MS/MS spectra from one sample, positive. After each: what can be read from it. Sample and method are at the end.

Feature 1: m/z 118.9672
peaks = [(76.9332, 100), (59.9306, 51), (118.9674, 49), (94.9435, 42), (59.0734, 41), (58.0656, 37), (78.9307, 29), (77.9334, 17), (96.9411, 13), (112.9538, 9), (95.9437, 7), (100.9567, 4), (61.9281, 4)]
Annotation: Reads as inorganic or metal-containing ion. Retention time: 11.9 min.

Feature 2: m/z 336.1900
peaks = [(336.1927, 100, "C18H22N7+ (precursor)"), (213.1135, 33, "C12H13N4+"), (290.8755, 11), (124.0863, 10, "C6H10N3+"), (272.8649, 5), (218.8676, 3), (206.8897, 3), (254.1405, 3, "C14H16N5+ loss of C4H6N2"), (232.8706, 3), (70.0405, 2), (107.0605, 2, "C6H7N2+"), (88.9891, 2)]
Annotation: Best ion formula, uncertain: C18H22N7+. Retention time: 11.9 min.

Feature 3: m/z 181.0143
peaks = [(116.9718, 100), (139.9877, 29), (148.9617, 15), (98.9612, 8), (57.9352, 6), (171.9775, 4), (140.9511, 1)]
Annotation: Reads as inorganic or metal-containing ion. Retention time: 11.9 min.

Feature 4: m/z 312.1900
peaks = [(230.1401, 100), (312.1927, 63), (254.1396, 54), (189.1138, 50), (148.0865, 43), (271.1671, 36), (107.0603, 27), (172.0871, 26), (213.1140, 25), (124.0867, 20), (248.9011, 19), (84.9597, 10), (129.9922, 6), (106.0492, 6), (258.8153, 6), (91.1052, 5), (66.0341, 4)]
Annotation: Fragments with one fitting formula: 148.0865 C8H10N3+, 124.0867 C6H10N3+, 107.0603 C6H7N2+, 106.0492 C3H8NO3+. No formula scored well. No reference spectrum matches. Retention time: 11.9 min.

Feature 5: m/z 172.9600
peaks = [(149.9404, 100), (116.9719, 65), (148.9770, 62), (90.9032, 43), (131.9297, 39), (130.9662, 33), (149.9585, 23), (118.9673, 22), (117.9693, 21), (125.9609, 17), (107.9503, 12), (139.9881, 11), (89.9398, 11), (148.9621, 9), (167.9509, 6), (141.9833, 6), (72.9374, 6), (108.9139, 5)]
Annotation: Reads as inorganic or metal-containing ion. Retention time: 11.9 min.

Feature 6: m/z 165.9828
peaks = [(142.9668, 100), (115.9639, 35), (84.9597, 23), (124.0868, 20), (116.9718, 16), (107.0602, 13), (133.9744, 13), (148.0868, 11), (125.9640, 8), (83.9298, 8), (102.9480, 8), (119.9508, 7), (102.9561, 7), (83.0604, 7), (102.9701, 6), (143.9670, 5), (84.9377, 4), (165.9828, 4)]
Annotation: Reads as inorganic or metal-containing ion. Retention time: 11.9 min.

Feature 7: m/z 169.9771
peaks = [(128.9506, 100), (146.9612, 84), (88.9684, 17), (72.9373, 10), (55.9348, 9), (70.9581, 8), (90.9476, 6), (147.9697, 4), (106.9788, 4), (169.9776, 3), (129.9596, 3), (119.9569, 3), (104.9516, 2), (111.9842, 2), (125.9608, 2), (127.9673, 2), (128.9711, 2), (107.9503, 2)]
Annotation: Reads as inorganic or metal-containing ion. Retention time: 11.9 min.

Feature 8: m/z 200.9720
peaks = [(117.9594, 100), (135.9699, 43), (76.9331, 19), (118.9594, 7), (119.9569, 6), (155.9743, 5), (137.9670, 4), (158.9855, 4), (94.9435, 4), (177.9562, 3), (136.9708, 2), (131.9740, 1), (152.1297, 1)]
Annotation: Reads as inorganic or metal-containing ion. Retention time: 11.9 min.

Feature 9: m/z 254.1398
peaks = [(254.1397, 100, "C14H16N5+ (precursor)"), (231.8997, 26), (213.1133, 21, "C12H13N4+ loss of C2H3N"), (148.0865, 6, "C8H10N3+"), (69.0702, 6, "C5H9+"), (220.8837, 6), (131.0913, 6), (107.0611, 5, "C6H7N2+")]
Annotation: Best ion formula, uncertain: C14H16N5+. A better scan would help confirm this. Retention time: 11.9 min.

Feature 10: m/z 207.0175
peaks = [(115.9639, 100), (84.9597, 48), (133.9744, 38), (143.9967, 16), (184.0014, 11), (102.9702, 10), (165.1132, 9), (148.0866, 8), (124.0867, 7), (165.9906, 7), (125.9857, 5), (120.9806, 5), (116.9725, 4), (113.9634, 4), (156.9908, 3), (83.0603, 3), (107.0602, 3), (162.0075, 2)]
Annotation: Reads as inorganic or metal-containing ion. Retention time: 11.9 min.

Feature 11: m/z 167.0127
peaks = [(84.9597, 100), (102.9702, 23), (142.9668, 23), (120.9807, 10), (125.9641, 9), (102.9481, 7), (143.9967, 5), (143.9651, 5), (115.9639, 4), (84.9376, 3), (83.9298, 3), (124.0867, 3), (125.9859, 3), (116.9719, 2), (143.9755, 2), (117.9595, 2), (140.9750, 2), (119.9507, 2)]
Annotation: Reads as inorganic or metal-containing ion. Retention time: 11.9 min.

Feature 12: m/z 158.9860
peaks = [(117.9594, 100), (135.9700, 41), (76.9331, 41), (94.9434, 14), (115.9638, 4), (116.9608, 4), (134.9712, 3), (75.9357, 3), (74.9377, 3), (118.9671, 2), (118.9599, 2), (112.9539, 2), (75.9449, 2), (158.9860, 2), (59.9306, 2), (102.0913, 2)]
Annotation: Reads as inorganic or metal-containing ion. Retention time: 12.0 min.

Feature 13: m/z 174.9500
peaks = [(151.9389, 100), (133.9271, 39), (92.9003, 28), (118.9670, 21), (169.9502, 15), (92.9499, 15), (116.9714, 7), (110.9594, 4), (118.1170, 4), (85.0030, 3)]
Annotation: Reads as inorganic or metal-containing ion. Retention time: 12.0 min.

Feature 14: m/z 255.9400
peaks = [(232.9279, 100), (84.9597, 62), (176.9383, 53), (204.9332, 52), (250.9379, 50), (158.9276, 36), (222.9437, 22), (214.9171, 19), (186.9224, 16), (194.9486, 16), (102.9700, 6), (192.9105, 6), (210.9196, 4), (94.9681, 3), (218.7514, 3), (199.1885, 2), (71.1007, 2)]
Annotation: Reads as inorganic or metal-containing ion. Retention time: 12.0 min.

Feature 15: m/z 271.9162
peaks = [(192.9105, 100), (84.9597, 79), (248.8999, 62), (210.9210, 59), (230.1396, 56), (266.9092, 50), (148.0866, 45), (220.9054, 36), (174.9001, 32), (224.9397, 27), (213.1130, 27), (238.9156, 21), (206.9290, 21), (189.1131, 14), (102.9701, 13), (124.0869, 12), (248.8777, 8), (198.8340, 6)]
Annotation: Reads as inorganic or metal-containing ion. Retention time: 12.0 min.

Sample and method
Source: Homo sapiens
MS platform: Q Exactive
Preparation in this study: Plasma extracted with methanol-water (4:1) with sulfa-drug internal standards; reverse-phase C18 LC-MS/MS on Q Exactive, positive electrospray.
Method: C18 positive mode Q Exactive
Time: Visit2
Sampling clock time: 23:15
Material: blood plasma
Extract: methanol-water (4:1)
Clinical group: sleep deprivation
Study: ONR Primary - Human-Plasma
